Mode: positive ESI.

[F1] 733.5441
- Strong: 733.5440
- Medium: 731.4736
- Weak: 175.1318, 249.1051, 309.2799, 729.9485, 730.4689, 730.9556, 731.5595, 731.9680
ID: Ion formula probably C38H78NaO11+. Another ion of the same compound would help confirm this. Eluted at 494 s.

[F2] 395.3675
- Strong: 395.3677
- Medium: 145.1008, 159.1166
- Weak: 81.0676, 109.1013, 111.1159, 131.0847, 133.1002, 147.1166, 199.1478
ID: Ion formula probably C29H47+. Eluted at 493 s.
Peak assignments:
109.1013 = C8H13+
111.1159 = C8H15+
131.0847 = C10H11+
133.1002 = C10H13+
145.1008 = C11H13+
147.1166 = C11H15+
159.1166 = C12H15+
199.1478 = C15H19+ (C14H28 lost)
395.3677 = C29H47+ (precursor)
Candidates, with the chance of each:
Ikshusterol, CCC(CCC(C)C1CCC2C3C(O)C=C4CC(O)CCC4(C)C3CCC12C)C(C)C as [M+H-2H2O]+ (19%)
Stigmast-4-ene-3,6-diol, CCC(CCC(C)C1CCC2C3CC(O)C4=CC(O)CCC4(C)C3CCC12C)C(C)C as [M+H-2H2O]+ (4%)
CCC(CCC(C)C1CCC2C3C=CC4=CC=CCC4(C)C3CCC12C)C(C)C as [M+H]+ (4%)
not listed (73%)

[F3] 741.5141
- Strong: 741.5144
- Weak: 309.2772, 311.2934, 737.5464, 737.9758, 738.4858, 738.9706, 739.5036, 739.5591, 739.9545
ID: No confident match or formula. Eluted at 499 s.

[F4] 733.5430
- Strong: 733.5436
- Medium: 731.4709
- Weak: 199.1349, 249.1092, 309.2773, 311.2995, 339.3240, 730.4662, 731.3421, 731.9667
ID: Ion formula probably C38H78NaO11+. Another ion of the same compound would help confirm this. Eluted at 495 s.

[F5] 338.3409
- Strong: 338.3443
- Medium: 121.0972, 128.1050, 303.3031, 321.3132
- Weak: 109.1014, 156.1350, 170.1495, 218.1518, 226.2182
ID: Mass differences fit NH3 to 321.3132, H2O + NH3 to 303.3031. Fragments with one fitting formula: 109.1014 C8H13+. Eluted at 495 s.

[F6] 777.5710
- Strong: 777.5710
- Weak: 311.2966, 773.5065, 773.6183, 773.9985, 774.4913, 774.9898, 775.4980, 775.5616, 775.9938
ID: Ion formula C40H82NaO12+; adduct and structure open. Another ion of the same compound would help confirm this. Eluted at 493 s.

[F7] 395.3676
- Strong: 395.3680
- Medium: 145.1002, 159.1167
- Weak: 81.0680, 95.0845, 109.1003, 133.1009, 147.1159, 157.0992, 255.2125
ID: Formula candidates: C29H47+ (score 0.66, explains 65%). Assuming C29H47+: fragment formulas: 159.1167 C12H15+, 147.1159 C11H15+, 145.1002 C11H13+, 133.1009 C10H13+, 109.1003 C8H13+, 95.0845 C7H11+. Eluted at 493 s.

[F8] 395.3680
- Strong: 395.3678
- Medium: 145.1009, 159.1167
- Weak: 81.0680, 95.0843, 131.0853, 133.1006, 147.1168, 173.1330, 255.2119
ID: Ion formula probably C29H47+. Eluted at 494 s.
Peak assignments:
95.0843 = C7H11+
131.0853 = C10H11+
133.1006 = C10H13+
145.1009 = C11H13+
147.1168 = C11H15+
159.1167 = C12H15+
395.3678 = C29H47+ (precursor)
Candidates, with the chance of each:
Ikshusterol, CCC(CCC(C)C1CCC2C3C(O)C=C4CC(O)CCC4(C)C3CCC12C)C(C)C as [M+H-2H2O]+ (19%)
Stigmast-4-ene-3,6-diol, CCC(CCC(C)C1CCC2C3CC(O)C4=CC(O)CCC4(C)C3CCC12C)C(C)C as [M+H-2H2O]+ (4%)
CCC(CCC(C)C1CCC2C3C=CC4=CC=CCC4(C)C3CCC12C)C(C)C as [M+H]+ (4%)
not listed (73%)
